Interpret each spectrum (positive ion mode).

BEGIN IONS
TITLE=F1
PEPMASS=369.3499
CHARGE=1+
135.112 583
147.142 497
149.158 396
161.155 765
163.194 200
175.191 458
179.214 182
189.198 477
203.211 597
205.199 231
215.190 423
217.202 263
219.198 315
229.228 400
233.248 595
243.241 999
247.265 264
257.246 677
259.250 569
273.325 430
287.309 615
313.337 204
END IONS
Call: Tentative composition C27H45+. A better scan would help confirm this. Some main peaks are unassigned, so the spectrum may be mixed. Observed at 1723 s.

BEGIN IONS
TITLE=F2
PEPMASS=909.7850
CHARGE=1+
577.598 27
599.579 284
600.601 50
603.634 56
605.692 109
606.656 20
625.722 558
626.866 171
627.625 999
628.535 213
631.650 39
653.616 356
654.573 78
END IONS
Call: Ion formula C57H106NaO6+; adduct and structure open. A better scan would help confirm this. Observed at 1726 s.

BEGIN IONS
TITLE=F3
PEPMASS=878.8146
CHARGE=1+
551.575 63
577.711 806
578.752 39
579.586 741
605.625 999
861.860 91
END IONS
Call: Tentative composition C55H108NO6+. A better scan would help confirm this. Observed at 1728 s.

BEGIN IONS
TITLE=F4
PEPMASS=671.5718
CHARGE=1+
95.085 34
109.101 29
135.117 29
147.117 51 C11H15+
149.133 37
161.132 53 C12H17+
303.229 999 C18H32NaO2+
369.351 157 C27H45+
671.574 748 C45H76NaO2+ precursor
END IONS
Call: Tentatively the lipid CE 18:2 (C45H76O2, [M+Na]+). Confidence 0.57. Observed at 1728 s.

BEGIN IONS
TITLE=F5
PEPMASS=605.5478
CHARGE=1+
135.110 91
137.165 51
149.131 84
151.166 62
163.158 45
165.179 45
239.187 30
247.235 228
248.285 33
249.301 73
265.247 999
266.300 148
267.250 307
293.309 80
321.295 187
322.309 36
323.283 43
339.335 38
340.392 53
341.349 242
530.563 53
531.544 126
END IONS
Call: Tentative composition C39H73O4+. A better scan would help confirm this. Observed at 1730 s.

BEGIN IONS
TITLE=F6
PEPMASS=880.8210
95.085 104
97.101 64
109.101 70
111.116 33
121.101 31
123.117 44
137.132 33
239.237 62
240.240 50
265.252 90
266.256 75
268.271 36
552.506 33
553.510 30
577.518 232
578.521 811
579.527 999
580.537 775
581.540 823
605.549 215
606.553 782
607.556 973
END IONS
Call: Ion formula C55H108NO6+; adduct and structure open. The selected precursor is its M+2 isotope peak. Observed at 1730 s.

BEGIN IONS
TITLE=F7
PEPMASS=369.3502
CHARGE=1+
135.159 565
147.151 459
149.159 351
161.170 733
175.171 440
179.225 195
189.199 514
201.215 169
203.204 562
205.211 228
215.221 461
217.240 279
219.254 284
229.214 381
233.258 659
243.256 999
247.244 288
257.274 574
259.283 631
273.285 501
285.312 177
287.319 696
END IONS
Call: Ion formula C27H45+; adduct and structure open. A better scan would help confirm this. Some main peaks are unassigned, so the spectrum may be mixed. Observed at 1732 s.

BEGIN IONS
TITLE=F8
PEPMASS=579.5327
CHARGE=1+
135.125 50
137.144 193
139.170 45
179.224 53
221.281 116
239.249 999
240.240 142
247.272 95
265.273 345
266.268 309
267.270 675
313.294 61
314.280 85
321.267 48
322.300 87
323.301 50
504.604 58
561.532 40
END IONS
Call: Ion formula C37H71O4+; adduct and structure open. A better scan would help confirm this. Observed at 1733 s.

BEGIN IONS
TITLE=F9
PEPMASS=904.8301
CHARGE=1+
577.570 44
603.672 569
605.573 999
607.567 25
631.600 53 C42H79O3+
887.853 121
END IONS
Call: Ion formula C57H110NO6+; adduct and structure open. Likely class: Glycerolipids. A better scan would help confirm this. Confidence 0.98. Observed at 1734 s.

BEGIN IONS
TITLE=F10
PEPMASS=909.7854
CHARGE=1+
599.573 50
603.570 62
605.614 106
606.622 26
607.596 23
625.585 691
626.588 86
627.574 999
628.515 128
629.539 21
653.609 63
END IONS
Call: Ion formula C57H106NaO6+; adduct and structure open. A better scan would help confirm this. Observed at 1735 s.

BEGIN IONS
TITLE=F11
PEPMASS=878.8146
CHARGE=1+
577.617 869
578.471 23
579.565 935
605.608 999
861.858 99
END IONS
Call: Tentative composition C55H108NO6+. A better scan would help confirm this. Confidence 0.74. Observed at 1737 s.

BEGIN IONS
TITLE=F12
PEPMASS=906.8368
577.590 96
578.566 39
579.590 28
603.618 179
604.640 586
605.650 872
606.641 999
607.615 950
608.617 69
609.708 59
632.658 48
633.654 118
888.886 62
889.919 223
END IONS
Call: Tentative composition C57H110NO6+. The selected precursor is its M+2 isotope peak. Observed at 1737 s.

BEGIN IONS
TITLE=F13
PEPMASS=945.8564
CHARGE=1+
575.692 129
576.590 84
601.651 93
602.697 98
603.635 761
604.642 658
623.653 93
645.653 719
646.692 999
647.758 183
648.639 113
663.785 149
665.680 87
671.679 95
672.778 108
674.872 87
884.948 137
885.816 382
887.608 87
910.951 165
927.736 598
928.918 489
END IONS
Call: Tentative composition C59H113N2O6+. This ion alone may not settle the call. Observed at 1737 s.

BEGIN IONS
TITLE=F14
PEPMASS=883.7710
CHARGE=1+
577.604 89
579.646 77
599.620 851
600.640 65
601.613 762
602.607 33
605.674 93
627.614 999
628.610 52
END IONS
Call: Ion formula C55H104NaO6+; adduct and structure open. A better scan would help confirm this. Observed at 1739 s.

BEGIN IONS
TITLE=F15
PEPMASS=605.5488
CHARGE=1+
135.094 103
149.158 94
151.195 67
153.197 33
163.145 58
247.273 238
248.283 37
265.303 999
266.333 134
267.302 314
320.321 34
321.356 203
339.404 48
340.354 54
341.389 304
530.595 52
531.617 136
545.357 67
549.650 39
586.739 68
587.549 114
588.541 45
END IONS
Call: Ion formula C39H73O4+; adduct and structure open. A better scan would help confirm this. Observed at 1740 s.

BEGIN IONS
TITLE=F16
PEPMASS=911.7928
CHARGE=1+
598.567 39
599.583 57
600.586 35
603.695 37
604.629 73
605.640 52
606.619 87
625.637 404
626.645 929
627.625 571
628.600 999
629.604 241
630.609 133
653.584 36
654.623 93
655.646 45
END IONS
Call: Tentative composition C57H106NaO6+. Observed at 1740 s.

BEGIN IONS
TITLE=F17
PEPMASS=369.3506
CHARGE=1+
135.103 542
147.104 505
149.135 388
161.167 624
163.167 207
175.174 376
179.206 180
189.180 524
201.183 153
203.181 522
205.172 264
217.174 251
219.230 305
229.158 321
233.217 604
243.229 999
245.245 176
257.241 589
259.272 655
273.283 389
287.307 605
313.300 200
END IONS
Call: Ion formula C27H45+; adduct and structure open. A better scan would help confirm this. Some main peaks are unassigned, so the spectrum may be mixed. Observed at 1742 s.

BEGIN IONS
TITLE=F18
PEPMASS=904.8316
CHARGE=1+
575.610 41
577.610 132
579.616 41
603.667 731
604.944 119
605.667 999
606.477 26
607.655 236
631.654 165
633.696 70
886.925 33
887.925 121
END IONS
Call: Ion formula C57H110NO6+; adduct and structure open. A better scan would help confirm this. Observed at 1745 s.

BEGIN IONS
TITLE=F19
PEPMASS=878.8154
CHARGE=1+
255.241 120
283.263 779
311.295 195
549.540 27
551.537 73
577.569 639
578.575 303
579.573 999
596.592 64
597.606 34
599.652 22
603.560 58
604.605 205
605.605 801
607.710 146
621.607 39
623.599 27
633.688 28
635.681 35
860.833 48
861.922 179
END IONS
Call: Ion formula C55H108NO6+; adduct and structure open. Observed at 1748 s.

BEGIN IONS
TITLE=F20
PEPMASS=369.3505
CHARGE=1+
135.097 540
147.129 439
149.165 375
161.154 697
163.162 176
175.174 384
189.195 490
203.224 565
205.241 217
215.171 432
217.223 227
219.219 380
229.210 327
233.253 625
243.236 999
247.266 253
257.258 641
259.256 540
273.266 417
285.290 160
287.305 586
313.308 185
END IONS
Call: Tentative composition C27H45+. A better scan would help confirm this. Some main peaks are unassigned, so the spectrum may be mixed. Observed at 1754 s.

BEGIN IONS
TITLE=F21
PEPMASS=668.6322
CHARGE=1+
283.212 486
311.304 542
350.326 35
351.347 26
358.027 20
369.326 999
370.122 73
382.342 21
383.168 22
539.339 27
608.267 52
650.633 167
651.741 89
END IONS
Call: Ion formula C45H82NO2+; adduct and structure open. A better scan would help confirm this. Some main peaks are unassigned, so the spectrum may be mixed. Observed at 1760 s.

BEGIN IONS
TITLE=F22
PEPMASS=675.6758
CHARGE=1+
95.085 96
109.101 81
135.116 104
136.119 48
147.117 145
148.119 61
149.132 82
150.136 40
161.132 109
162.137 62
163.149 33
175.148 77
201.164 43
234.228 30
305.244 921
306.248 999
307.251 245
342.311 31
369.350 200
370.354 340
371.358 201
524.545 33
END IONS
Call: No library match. Formula: undetermined. By mass alone: 161.132 C12H17+, 149.132 C11H17+, 147.117 C11H15+, 135.116 C10H15+, 109.101 C8H13+, 95.085 C7H11+. Observed at 1760 s.

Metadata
Organism or sample type: Homo sapiens
Acquired on: LTQ Velos ETD
Material: blood plasma
Clinical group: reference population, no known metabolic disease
Method: LC-MS/MS lipidomics positive mode
Study: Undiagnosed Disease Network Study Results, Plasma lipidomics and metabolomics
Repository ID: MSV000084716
